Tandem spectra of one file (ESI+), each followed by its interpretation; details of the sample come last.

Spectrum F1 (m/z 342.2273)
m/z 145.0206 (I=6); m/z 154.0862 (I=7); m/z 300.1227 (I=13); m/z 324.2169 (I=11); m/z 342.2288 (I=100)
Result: Ion formula probably C18H32NO5+. A better scan would help confirm this. It comes off at 3.0 min.

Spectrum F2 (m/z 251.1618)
m/z 152.1062 (I=6); m/z 193.0838 (I=9) C9H14NaO3+ (loss of C4H10); m/z 251.1618 (I=100) C13H24NaO3+ precursor
Result: Ion formula probably C13H24NaO3+. A better scan would help confirm this. It comes off at 2.7 min.
Ranked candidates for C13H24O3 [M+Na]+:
  26% menthyl lactate, CC1CCC(C(C)C)C(OC(=O)C(C)O)C1
  74% none of these

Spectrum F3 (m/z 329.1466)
m/z 70.0654 (I=5) C4H8N+; m/z 88.0757 (I=16) C4H10NO+; m/z 96.0352 (I=6); m/z 114.0912 (I=6) C6H12NO+; m/z 123.0444 (I=5) C7H7O2+; m/z 134.1516 (I=5); m/z 191.0546 (I=14) C8H10NNaO3+•; m/z 239.7434 (I=5); m/z 269.0811 (I=7); m/z 294.2424 (I=9); m/z 311.0920 (I=10); m/z 329.1468 (I=100) C16H22N2NaO4+ precursor
Result: C16H22N2NaO4+; most likely C16H22N2O4 as [M+Na]+. No structure assigned. It comes off at 3.1 min.
Ranked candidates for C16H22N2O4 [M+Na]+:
  33% inproquone, CCCOC1=C(N2CC2)C(=O)C(OCCC)=C(N2CC2)C1=O
  67% none of these

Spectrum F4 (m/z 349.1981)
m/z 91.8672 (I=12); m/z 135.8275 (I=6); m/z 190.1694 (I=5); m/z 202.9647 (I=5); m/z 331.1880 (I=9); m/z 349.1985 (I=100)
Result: Ion formula probably C18H30NaO5+. A better scan would help confirm this. It comes off at 3.0 min.

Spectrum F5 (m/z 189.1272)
m/z 83.0492 (I=4) C5H7O+; m/z 93.0698 (I=6) C7H9+ (loss of C6H8O); m/z 105.0698 (I=10) C8H9+ (loss of C5H8O); m/z 117.0697 (I=4) C9H9+ (loss of C4H8O); m/z 119.0853 (I=13) C9H11+ (loss of C4H6O); m/z 133.1013 (I=7) C10H13+ (loss of C3H4O); m/z 145.0643 (I=5) C10H9O+ (loss of C3H8); m/z 145.1008 (I=7) C11H13+ (loss of C2H4O); m/z 147.0803 (I=18) C10H11O+ (loss of C3H6); m/z 147.1167 (I=12) C11H15+ (loss of C2H2O); m/z 148.0756 (I=8); m/z 156.0934 (I=6) C12H12+•; m/z 161.0960 (I=8) C11H13O+ (loss of C2H4); m/z 161.1326 (I=10) C12H17+ (loss of CO); m/z 162.0547 (I=49); m/z 171.1167 (I=17) C13H15+ (loss of H2O); m/z 174.1036 (I=10) C12H14O+•; m/z 189.1272 (I=100) C13H17O+ precursor
Result: Ion formula C13H17O+; adduct and structure open. It comes off at 3.1 min.

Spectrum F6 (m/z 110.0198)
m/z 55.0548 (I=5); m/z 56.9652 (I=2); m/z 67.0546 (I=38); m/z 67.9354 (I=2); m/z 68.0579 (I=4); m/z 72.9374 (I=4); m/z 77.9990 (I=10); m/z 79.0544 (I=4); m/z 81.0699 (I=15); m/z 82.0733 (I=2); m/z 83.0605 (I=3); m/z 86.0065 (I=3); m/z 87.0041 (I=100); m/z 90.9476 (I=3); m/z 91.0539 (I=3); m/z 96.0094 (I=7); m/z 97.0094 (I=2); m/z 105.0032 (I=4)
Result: Likely magnesium adduct ion: MgC2H4N3O+. A better scan would help confirm this. It comes off at 3.0 min.

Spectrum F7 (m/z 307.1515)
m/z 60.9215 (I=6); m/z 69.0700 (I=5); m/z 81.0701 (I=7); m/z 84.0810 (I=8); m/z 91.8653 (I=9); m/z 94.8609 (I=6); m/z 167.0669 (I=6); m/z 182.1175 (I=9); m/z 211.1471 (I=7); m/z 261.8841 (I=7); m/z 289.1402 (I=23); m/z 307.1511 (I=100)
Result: Losses from the precursor: H2O to 289.1402. Fragments with one fitting formula: 84.0810 C5H10N+, 81.0701 C6H9+, 69.0700 C5H9+. Commonly read as 84.0810 (lysine or pipecolate immonium), though other structures fit. Formula: undetermined. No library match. It comes off at 2.9 min.

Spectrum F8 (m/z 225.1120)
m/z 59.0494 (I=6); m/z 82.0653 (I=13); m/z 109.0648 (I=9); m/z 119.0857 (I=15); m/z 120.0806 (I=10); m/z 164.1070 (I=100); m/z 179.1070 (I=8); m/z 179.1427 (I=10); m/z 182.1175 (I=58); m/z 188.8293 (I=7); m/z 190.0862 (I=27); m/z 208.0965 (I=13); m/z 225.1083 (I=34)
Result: Fragments with one fitting formula: 164.1070 C10H14NO+, 120.0806 C8H10N+, 119.0857 C9H11+, 109.0648 C7H9O+, 82.0653 C5H8N+, 59.0494 C3H7O+. Formula: undetermined. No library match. It comes off at 2.7 min.

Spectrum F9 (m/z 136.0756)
m/z 55.9349 (I=7); m/z 67.0545 (I=13) C5H7+ (loss of C3H3NO); m/z 79.0544 (I=17) C6H7+ (loss of C2H3NO); m/z 81.0699 (I=13) C6H9+ (loss of C2HNO); m/z 91.0540 (I=28) C7H7+ (loss of CH3NO); m/z 91.8667 (I=8); m/z 93.0697 (I=28) C7H9+ (loss of HNCO); m/z 95.0491 (I=14) C6H7O+ (loss of C2H3N); m/z 95.0854 (I=15); m/z 107.0491 (I=6) C7H7O+ (loss of CH3N); m/z 107.0854 (I=44); m/z 108.0810 (I=7) C7H10N+ (loss of CO); m/z 108.0883 (I=8); m/z 109.0646 (I=11) C7H9O+ (loss of HCN); m/z 109.1009 (I=11); m/z 119.0855 (I=10); m/z 126.0548 (I=7); m/z 136.0756 (I=100) C8H10NO+ precursor
Result: Ion formula C8H10NO+; adduct and structure open. It comes off at 2.8 min.

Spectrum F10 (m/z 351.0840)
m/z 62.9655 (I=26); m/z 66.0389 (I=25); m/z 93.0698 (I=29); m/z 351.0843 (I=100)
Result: Ion formula probably C18H16NaO6+. A better scan would help confirm this. It comes off at 3.1 min.

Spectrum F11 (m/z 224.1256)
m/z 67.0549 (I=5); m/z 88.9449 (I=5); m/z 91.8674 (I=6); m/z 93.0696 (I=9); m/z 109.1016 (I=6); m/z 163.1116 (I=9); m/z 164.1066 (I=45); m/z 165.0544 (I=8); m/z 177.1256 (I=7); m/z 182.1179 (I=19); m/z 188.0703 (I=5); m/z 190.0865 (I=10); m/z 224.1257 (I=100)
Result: Fragments with one fitting formula: 109.1016 C8H13+. Formula: undetermined. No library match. It comes off at 2.7 min.

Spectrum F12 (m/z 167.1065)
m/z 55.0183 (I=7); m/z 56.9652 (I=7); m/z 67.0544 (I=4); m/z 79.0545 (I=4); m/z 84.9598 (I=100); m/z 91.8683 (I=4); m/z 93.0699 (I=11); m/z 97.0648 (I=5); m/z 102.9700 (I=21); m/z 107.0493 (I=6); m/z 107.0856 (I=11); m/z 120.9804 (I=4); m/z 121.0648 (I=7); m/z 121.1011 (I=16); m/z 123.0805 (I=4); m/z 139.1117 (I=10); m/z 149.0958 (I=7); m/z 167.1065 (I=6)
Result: Ion formula C10H15O2+; adduct and structure open. Some main peaks are unassigned, so the spectrum may be mixed. It comes off at 3.1 min.

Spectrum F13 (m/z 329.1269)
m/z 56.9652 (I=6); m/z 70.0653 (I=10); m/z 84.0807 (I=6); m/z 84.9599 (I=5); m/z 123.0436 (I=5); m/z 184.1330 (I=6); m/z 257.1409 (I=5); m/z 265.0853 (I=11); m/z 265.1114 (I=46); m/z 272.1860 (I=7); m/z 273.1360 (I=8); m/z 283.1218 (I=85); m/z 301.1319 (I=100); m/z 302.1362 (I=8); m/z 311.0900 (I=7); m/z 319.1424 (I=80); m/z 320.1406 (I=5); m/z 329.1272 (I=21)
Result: Losses from the precursor: CO to 301.1319, CH2O2 to 283.1218, CH2O2 + H2O to 265.1114. Fragments with one fitting formula: 123.0436 C7H7O2+, 84.0807 C5H10N+, 70.0653 C4H8N+. Formula: undetermined. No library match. It comes off at 2.9 min.

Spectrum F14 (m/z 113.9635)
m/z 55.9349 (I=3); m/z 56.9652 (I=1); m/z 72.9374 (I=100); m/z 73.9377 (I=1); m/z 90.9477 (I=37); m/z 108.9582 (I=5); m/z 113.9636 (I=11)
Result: Likely iron adduct ion: FeC2H4NO+. It comes off at 2.9 min.

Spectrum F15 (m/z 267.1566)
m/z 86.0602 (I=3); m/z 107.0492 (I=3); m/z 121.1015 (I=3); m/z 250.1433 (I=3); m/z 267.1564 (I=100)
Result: Ion formula C13H24NaO4+; adduct and structure open. This ion alone may not settle the call. It comes off at 2.9 min.

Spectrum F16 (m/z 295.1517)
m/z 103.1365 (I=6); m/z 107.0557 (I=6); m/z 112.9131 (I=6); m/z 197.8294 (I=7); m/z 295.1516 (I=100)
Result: Ion formula probably C14H24NaO5+. A better scan would help confirm this. It comes off at 2.8 min.

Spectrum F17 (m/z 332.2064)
m/z 55.0547 (I=3); m/z 84.0809 (I=2); m/z 100.0758 (I=10) C5H10NO+; m/z 101.0596 (I=10) C5H9O2+; m/z 109.1010 (I=3); m/z 112.0758 (I=3); m/z 118.0858 (I=2); m/z 119.0855 (I=5) C9H11+; m/z 133.1013 (I=2); m/z 137.0960 (I=20) C9H13O+; m/z 154.1221 (I=4); m/z 172.1330 (I=6) C9H18NO2+; m/z 236.1645 (I=15) C14H22NO2+ (loss of C2H8O4); m/z 241.0856 (I=4); m/z 272.1855 (I=100) C14H26NO4+ (loss of C2H4O2); m/z 273.1904 (I=7); m/z 287.0898 (I=2); m/z 332.2066 (I=90) C16H30NO6+ precursor
Result: C16H30NO6+; most likely C16H29NO6 as [M+H]+. No structure assigned. It comes off at 2.7 min.

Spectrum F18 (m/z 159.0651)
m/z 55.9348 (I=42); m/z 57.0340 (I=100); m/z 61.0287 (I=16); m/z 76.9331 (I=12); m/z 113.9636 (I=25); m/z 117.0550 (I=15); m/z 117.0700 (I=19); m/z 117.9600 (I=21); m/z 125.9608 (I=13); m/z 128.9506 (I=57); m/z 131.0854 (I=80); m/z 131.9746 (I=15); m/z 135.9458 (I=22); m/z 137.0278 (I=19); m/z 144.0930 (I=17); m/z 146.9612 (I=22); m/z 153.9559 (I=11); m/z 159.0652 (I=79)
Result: Ion formula probably C7H11O4+. May be an in-source fragment. It comes off at 2.9 min.

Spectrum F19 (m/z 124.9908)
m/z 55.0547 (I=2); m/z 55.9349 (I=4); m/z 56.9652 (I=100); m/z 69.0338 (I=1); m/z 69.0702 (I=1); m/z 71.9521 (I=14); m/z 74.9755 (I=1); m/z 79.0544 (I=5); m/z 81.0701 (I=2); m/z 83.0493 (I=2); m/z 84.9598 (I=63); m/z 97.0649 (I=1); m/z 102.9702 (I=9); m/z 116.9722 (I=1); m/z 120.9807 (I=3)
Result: Reads as inorganic or metal-containing ion. It comes off at 2.7 min.

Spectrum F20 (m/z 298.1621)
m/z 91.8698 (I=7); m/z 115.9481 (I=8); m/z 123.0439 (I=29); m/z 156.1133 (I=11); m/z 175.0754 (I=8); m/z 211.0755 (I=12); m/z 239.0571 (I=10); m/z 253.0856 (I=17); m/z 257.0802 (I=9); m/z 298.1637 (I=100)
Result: Fragments with one fitting formula: 156.1133 C7H14N3O+. Formula: undetermined. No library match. It comes off at 2.7 min.

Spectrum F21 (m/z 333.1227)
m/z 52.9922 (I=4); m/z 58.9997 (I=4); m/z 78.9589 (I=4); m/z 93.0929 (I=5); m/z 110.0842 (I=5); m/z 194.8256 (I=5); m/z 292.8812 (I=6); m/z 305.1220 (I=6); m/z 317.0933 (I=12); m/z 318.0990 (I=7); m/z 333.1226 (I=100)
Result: Ion formula C20H17N2O3+; adduct and structure open. A better scan would help confirm this. It comes off at 2.9 min.

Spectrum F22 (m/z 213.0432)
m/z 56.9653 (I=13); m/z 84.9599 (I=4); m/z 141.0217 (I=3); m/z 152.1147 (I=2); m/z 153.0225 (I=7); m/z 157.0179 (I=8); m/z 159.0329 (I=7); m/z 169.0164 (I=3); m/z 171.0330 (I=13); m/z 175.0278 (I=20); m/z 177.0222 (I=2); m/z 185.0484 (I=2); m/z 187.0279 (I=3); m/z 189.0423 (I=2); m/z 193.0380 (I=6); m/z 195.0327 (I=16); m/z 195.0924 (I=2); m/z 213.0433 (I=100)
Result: Likely calcium adduct ion: CaC8H13O4+. It comes off at 2.6 min.

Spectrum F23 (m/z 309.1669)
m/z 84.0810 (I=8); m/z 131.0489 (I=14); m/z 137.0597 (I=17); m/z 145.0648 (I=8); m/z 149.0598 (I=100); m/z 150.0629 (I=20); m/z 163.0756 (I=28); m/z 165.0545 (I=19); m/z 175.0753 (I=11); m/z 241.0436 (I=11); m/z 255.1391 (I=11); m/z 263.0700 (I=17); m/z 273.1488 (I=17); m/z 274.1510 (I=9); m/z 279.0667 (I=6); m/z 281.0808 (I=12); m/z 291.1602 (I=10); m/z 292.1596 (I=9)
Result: Fragments with one fitting formula: 84.0810 C5H10N+. Formula: undetermined. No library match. It comes off at 2.7 min.

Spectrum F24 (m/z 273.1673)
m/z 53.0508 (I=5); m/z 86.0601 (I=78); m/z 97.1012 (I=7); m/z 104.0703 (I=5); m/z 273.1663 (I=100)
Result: Ion formula C12H26NaO5+; adduct and structure open. This ion alone may not settle the call. It comes off at 2.9 min.

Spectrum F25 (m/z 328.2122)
m/z 55.0546 (I=7) C4H7+; m/z 81.0702 (I=8) C6H9+; m/z 84.0809 (I=7) C5H10N+; m/z 93.0699 (I=8) C7H9+; m/z 95.0491 (I=7) C6H7O+; m/z 98.0600 (I=11) C5H8NO+; m/z 100.0758 (I=21) C5H10NO+; m/z 101.0596 (I=22) C5H9O2+; m/z 116.0706 (I=8) C5H10NO2+; m/z 123.0435 (I=7) C7H7O2+; m/z 147.1167 (I=8) C11H15+; m/z 210.1490 (I=11) C12H20NO2+; m/z 264.0731 (I=6); m/z 265.0852 (I=44); m/z 284.1862 (I=16) C15H26NO4+ (loss of C2H4O); m/z 310.2018 (I=11) C17H28NO4+ (loss of H2O); m/z 311.0917 (I=18); m/z 328.2135 (I=100) C17H30NO5+ precursor
Result: Ion formula probably C17H30NO5+. It comes off at 2.8 min.

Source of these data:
Species named by the depositors: Rhinoceros
MS platform: Q Exactive
Method: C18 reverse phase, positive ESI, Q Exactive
Dataset: SD Zoo - Rhino fecal samples 2019
